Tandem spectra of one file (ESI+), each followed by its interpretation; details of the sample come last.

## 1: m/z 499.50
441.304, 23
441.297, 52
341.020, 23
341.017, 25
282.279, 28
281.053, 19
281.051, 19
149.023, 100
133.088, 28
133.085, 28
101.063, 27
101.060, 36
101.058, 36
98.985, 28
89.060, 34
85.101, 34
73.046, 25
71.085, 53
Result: By mass alone: 101.060 C5H9O2+, 89.060 C4H9O2+, 85.101 C6H13+. Possible markers: 89.060 (polyethylene glycol unit). Formula: undetermined. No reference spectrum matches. Elutes at 12.9 min.

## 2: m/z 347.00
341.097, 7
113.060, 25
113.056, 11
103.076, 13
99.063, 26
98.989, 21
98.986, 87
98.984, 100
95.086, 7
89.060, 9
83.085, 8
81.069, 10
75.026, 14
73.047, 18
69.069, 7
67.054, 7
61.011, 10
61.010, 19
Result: By mass alone: 113.060 C6H9O2+, 95.086 C7H11+, 89.060 C4H9O2+, 83.085 C6H11+. Formula: undetermined. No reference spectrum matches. Elutes at 13.6 min.

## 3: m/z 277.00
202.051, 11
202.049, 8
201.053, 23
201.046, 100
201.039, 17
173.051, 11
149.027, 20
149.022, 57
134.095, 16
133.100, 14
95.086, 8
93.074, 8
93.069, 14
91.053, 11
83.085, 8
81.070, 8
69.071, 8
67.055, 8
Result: By mass alone: 67.055 C5H7+. Formula: undetermined. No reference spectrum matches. Elutes at 12.8 min.

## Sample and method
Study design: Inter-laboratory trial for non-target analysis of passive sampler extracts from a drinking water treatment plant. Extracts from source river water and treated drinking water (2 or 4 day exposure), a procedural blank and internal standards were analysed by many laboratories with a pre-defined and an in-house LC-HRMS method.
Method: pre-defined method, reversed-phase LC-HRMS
Run type: blank
